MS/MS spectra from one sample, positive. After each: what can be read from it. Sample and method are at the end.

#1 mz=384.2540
**++++ (> 50 %)** 129.0700 [C10H9+]	161.0966 [C11H13O+]
**+++ (15–50 %)** 59.0497 [C3H7O+]	343.2087	131.0856 [C10H11+]	87.0442 [C4H7O2+]	109.1015 [C8H13+]
**++ (4–15 %)** 95.0854 [C7H11+]	338.3417	57.0705 [C4H9+]	71.0859 [C5H11+]	245.1322	91.0542 [C7H7+]	81.0702 [C6H9+]	105.0339 [C7H5O+]	117.0698 [C9H9+]	97.1014 [C7H13+]	69.0703 [C5H9+]	117.0914 [C6H13O2+]	130.0732	257.1315	107.0854 [C8H11+]	88.0473	295.0585	121.0643 [C8H9O+]	79.9159
Call: Ion C24H34NO3+, likely [M+NH4]+ of C24H30O3; structure open. Retention time: 326 s.

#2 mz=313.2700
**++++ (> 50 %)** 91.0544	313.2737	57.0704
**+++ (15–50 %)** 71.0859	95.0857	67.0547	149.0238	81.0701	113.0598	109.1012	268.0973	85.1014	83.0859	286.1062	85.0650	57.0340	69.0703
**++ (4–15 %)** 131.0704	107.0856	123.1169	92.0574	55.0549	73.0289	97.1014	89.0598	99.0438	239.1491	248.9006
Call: Low-mass fragments fit 113.0598 C6H9O2+, 109.1012 C8H13+, 107.0856 C8H11+, 97.1014 C7H13+, 95.0857 C7H11+, 91.0544 C7H7+, 89.0598 C4H9O2+, 85.1014 C6H13+, 85.0650 C5H9O+, 83.0859 C6H11+, 81.0701 C6H9+, 73.0289 C3H5O2+, 71.0859 C5H11+, 69.0703 C5H9+, 67.0547 C5H7+, 57.0704 C4H9+, 57.0340 C3H5O+, 55.0549 C4H7+. Often a marker: 91.0544 (benzyl or tropylium); isomers are possible. No confident formula. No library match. Retention time: 319 s.

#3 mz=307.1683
**++++ (> 50 %)** 91.0544 [C7H7+]	129.0699 [C10H9+]	117.0700 [C9H9+]
**+++ (15–50 %)** 105.0336 [C7H5O+]	143.0857 [C11H11+]	141.0700 [C11H9+]	167.0857 [C13H11+]	257.1326 [C20H17+]	245.1325 [C19H17+]	131.0855 [C10H11+]	205.1014 [C16H13+]	105.0700 [C8H9+]	217.1019 [C17H13+]	135.0805 [C9H11O+]
**++ (4–15 %)** 179.0856 [C14H11+]	145.0649 [C10H9O+]	275.1431 [C20H19O+]	169.1013 [C13H13+]	219.1169 [C17H15+]	229.1016 [C18H13+]	115.0543 [C9H7+]	242.1099	155.0859 [C12H11+]	216.0934	307.1702 [precursor]	231.1167 [C18H15+]	215.0867	247.1495 [C19H19+]
Call: Ion C21H23O2+, likely [M+H]+ of C21H22O2; structure open. Retention time: 324 s.

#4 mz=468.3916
**++++ (> 50 %)** 89.0598	133.0860
**+++ (15–50 %)** 283.1749 [C12H27O7+]	177.1123
**++ (4–15 %)** 57.0704 [C4H9+]	71.0858 [C5H11+]	85.1014 [C6H13+]	73.0288 [C3H5O2+]
Call: Ion C24H54NO7+, likely [M+NH4]+ of C24H50O7; structure open. Class: Organooxygen compounds. Retention time: 328 s.
Structure candidates for C24H50O7 [M+NH4]+, most likely first: Hexaethylene glycol monododecyl ether, CCCCCCCCCCCCOCCOCCOCCOCCOCCOCCO: 0.14 | CCCCCCCCCCC(C)OCCOCCOCCOCCOCCOCCO (in silico): 0.10 | CC(C)CC(C)CC(CC(C)C)OCCOCCOCCOCCOCCOCCO: 0.05 | something else: 0.71

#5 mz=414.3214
**++++ (> 50 %)** 271.1538 [C14H23O5+]	121.0649 [C8H9O+]	119.0856 [C9H11+]	89.0598
**+++ (15–50 %)** 71.0859 [C5H11+]	165.0912 [C10H13O2+]	85.1014 [C6H13+]	133.0860	57.0704 [C4H9+]
**++ (4–15 %)** 209.1173 [C12H17O3+]	397.2944 [C23H41O5+]	184.0735	272.1580	93.0701 [C7H9+]	177.1123	135.0807 [C9H11O+]	147.0807 [C10H11O+]	291.2328
Call: [M+NH4]+ of C23H40O5; a weak lead is nonoxynol 4, CCCCCCCCCc1ccc(OCCOCCOCCOCCO)cc1 or something close to it. Retention time: 326 s.
Structure candidates for C23H40O5 [M+NH4]+, most likely first: CCCCCCC(C)(C)c1ccc(OCCOCCOCCOCCO)cc1: 0.30 | nonoxynol 4, CCCCCCCCCc1ccc(OCCOCCOCCOCCO)cc1: 0.19 | something else: 0.51

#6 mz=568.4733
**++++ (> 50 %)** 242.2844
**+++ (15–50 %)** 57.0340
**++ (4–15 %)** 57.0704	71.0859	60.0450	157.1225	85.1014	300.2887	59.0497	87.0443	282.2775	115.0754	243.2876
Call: Ranked ion formulas (unconfirmed): C37H62NO3+ (83% of fragment height). If right, neutral C37H61NO3, [M+H]+. If C37H62NO3+: peaks explained: 300.2887 C18H38NO2+, 242.2844 C16H36N+, 157.1225 C9H17O2+, 115.0754 C6H11O2+, 87.0443 C4H7O2+, 85.1014 C6H13+, 71.0859 C5H11+, 60.0450 C2H6NO+, 59.0497 C3H7O+, 57.0704 C4H9+, 57.0340 C3H5O+. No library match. Retention time: 324 s.

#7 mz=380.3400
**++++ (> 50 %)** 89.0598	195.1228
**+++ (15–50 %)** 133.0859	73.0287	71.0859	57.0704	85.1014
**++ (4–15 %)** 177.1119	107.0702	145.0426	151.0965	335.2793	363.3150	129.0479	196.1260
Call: Low-mass fragments fit 107.0702 C4H11O3+, 89.0598 C4H9O2+, 85.1014 C6H13+, 73.0287 C3H5O2+, 71.0859 C5H11+, 57.0704 C4H9+. Often a marker: 89.0598 (polyethylene glycol unit); isomers are possible. No confident formula. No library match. Retention time: 328 s.

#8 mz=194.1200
**++++ (> 50 %)** 194.1177 [precursor]	135.0441 [C8H7O2+]
**+++ (15–50 %)** 58.0657 [C3H8N+]
**++ (4–15 %)** 111.9685	89.0597	129.9790	135.1172 [C10H15+]	167.0705
**+ (≤ 4 %)** 107.0857 [C8H11+]	107.0493 [C7H7O+]	149.0596 [C9H9O2+]	95.0493 [C6H7O+]
Call: Ion C11H16NO2+, likely [M+H]+ of C11H15NO2; structure open. Retention time: 320 s.
Structure candidates for C11H15NO2 [M+H]+, most likely first: Butyl 4-aminobenzoate, CCCCOC(=O)c1ccc(N)cc1: 0.27 | pentyl pyridine-4-carboxylate, CCCCCOC(=O)c1ccncc1: 0.04 | something else: 0.69

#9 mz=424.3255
**++++ (> 50 %)** 89.0598 [C4H9O2+]	73.0288 [C3H5O2+]	133.0861 [C6H13O3+]	71.0859 [C5H11+]	85.1014 [C6H13+]
**+++ (15–50 %)** 239.1489 [C10H23O6+]	57.0705 [C4H9+]	379.3052 [C20H43O6+]
**++ (4–15 %)** 177.1124 [C8H17O4+]	83.0857 [C6H11+]	151.0964 [C6H15O4+]
Call: Ion C21H46NO7+, likely [M+NH4]+ of C21H42O7; structure open. This scan alone may not settle the call. Retention time: 322 s.
Structure candidates for C21H42O7 [M+NH4]+, most likely first: CCCCCCCCCCOCCOCCOCCOCCOCCOC=O (in silico): 0.10 | something else: 0.90

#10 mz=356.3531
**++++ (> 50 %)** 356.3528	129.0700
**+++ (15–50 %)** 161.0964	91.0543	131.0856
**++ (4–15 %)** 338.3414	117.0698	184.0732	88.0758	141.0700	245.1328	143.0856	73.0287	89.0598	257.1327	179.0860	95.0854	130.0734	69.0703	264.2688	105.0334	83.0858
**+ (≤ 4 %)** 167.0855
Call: Best ion formula, uncertain: C22H46NO2+. This scan alone may not settle the call. Retention time: 324 s.

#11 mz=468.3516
**++++ (> 50 %)** 89.0598 [C4H9O2+]	73.0287 [C3H5O2+]	133.0858 [C6H13O3+]	85.1014 [C6H13+]	71.0858 [C5H11+]
**+++ (15–50 %)** 57.0704 [C4H9+]	423.3318 [C22H47O7+]	283.1747 [C12H27O7+]	177.1126 [C8H17O4+]	83.0857 [C6H11+]
**++ (4–15 %)** 242.2848 [C16H36N+]	99.1167 [C7H15+]	87.0443 [C4H7O2+]	205.1072 [C9H17O5+]	447.3473	229.2158 [C14H29O2+]	468.3508 [precursor]
Call: Ion C23H50NO8+, likely [M+NH4]+ of C23H46O8; structure open. Retention time: 322 s.
Structure candidates for C23H46O8 [M+NH4]+, most likely first: CCCCCCCCCCOCCOCCOCCOCCOCCOCCOC=O (in silico): 0.19 | something else: 0.81

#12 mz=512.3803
**++++ (> 50 %)** 73.0288 [C3H5O2+]	89.0599 [C4H9O2+]	133.0860 [C6H13O3+]	85.1013 [C6H13+]	71.0859 [C5H11+]
**+++ (15–50 %)** 142.0267 [C6H6O4+•]	57.0705 [C4H9+]	177.1124 [C8H17O4+]
**++ (4–15 %)** 327.2010 [C14H31O8+]	242.2843 [C16H36N+]	512.3817 [precursor]	312.2898	83.0857 [C6H11+]	205.1071 [C9H17O5+]	467.3593 [C24H51O8+]	69.0704 [C5H9+]	73.0653 [C4H9O+]	138.0553	204.0879	229.2176	255.2319 [C16H31O2+]	57.0340 [C3H5O+]	123.1167 [C9H15+]	102.0917	99.1171 [C7H15+]	87.0442 [C4H7O2+]	81.0702 [C6H9+]	137.9502
Call: Ion C25H54NO9+, likely [M+NH4]+ of C25H50O9; structure open. Class: Carboxylic acids and derivatives. Retention time: 320 s.
Structure candidates for C25H50O9 [M+NH4]+, most likely first: CCCCCCCCCCOCCOCCOCCOCCOCCOCCOCCOC=O (in silico): 0.16 | something else: 0.84

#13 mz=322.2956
**++++ (> 50 %)** 151.0966 [C6H15O4+]	89.0598
**+++ (15–50 %)** 71.0859 [C5H11+]	57.0704 [C4H9+]	85.1013 [C6H13+]	133.0858
**++ (4–15 %)** 107.0705 [C4H11O3+]	305.2690 [C17H37O4+]
Call: Likely 2-[2-(2-undecoxyethoxy)ethoxy]ethanol, CCCCCCCCCCCOCCOCCOCCO or a close isomer (C17H36O4, [M+NH4]+). Class: Organooxygen compounds. Retention time: 323 s.
Structure candidates for C17H36O4 [M+NH4]+, most likely first: 2-[2-(2-undecoxyethoxy)ethoxy]ethanol, CCCCCCCCCCCOCCOCCOCCO: 0.72 | something else: 0.28

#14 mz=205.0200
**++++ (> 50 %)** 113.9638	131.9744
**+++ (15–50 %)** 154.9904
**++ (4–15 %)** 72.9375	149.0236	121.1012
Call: Reads as inorganic or metal-containing ion. Retention time: 326 s.

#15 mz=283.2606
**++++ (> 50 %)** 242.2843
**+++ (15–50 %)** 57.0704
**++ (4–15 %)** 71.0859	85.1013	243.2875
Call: Low-mass fragments fit 71.0859 C5H11+, 57.0704 C4H9+. No confident formula. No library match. Retention time: 323 s.

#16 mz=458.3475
**++++ (> 50 %)** 89.0598	315.1801 [C16H27O6+]	121.0649 [C8H9O+]	133.0861	71.0859 [C5H11+]	165.0913 [C10H13O2+]
**+++ (15–50 %)** 85.1014 [C6H13+]	57.0705 [C4H9+]	209.1178 [C12H17O3+]	441.3235 [C25H45O6+]	291.2312	247.2054 [C17H27O+]
**++ (4–15 %)** 177.1122	93.0700 [C7H9+]	147.0807 [C10H11O+]	119.0857 [C9H11+]	271.1533 [C14H23O5+]	316.1834
Call: [M+NH4]+ of C25H44O6; a weak lead is CCCCCCCCCc1ccc(OCCOCCOCCOCCOCCO)cc1 or something close to it. Class: Benzene and substituted derivatives. Retention time: 325 s.
Structure candidates for C25H44O6 [M+NH4]+, most likely first: CCCCCCC(C)(C)c1ccc(OCCOCCOCCOCCOCCO)cc1: 0.28 | CCCCCCCCCc1ccc(OCCOCCOCCOCCOCCO)cc1: 0.14 | something else: 0.58

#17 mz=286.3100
**++++ (> 50 %)** 286.3102 [precursor]
**++ (4–15 %)** 244.2914	268.2999 [C18H38N+]	109.1014 [C8H13+]	69.0702 [C5H9+]	57.0705 [C4H9+]	95.0855 [C7H11+]	71.0860 [C5H11+]	269.2467	83.0856 [C6H11+]	81.0700 [C6H9+]
**+ (≤ 4 %)** 97.1013 [C7H13+]	123.1169 [C9H15+]	121.1015	113.0592	62.0605 [C2H8NO+]	135.1171	243.2857	149.1331	85.0652 [C5H9O+]	233.2262	127.1118 [C8H15O+]	251.2003	55.0547 [C4H7+]	137.1326 [C10H17+]	163.1486	97.0650	239.9148
Call: Composition C18H40NO+; not identified further. This scan alone may not settle the call. Retention time: 320 s.

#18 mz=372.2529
**++++ (> 50 %)** 129.0700 [C10H9+]	161.0960 [C11H13O+]
**+++ (15–50 %)** 95.0854 [C7H11+]	324.3256	90.9768	109.1013 [C8H13+]	133.0645 [C9H9O+]	131.0855 [C10H11+]	83.0858 [C6H11+]	119.0859 [C9H11+]	165.0910 [C10H13O2+]	117.0699 [C9H9+]
**++ (4–15 %)** 69.0703 [C5H9+]	91.0539 [C7H7+]	88.0758	97.1010 [C7H13+]	81.0701 [C6H9+]	149.1324 [C11H17+]	331.2078	245.1328	135.1170 [C10H15+]	56.0501	57.0704 [C4H9+]	92.0572	163.1481 [C12H19+]	91.0583	74.0967	123.1166 [C9H15+]
Call: Ion C23H34NO3+, likely [M+NH4]+ of C23H30O3; structure open. Retention time: 321 s.

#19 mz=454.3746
**++++ (> 50 %)** 89.0599 [C4H9O2+]
**+++ (15–50 %)** 133.0861 [C6H13O3+]	57.0705 [C4H9+]	283.1747 [C12H27O7+]	85.1015 [C6H13+]	71.0859 [C5H11+]	177.1125 [C8H17O4+]
**++ (4–15 %)** 437.3474 [C23H49O7+]	243.2313 [C15H31O2+]	87.0443 [C4H7O2+]
Call: [M+NH4]+ of C23H48O7; a weak lead is CCCCCCCCCCCOCCOCCOCCOCCOCCOCCO or something close to it. Class: Organooxygen compounds. Retention time: 322 s.
Structure candidates for C23H48O7 [M+NH4]+, most likely first: CCCCCCCCCCCOCCOCCOCCOCCOCCOCCO: 0.67 | something else: 0.33

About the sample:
Instrument: Q Exactive
Method: C18 positive ESI, Q Exactive
Run type: blank
Project: Amerindians UrbanizationGradient
Tags: feces, urine, skin, urban
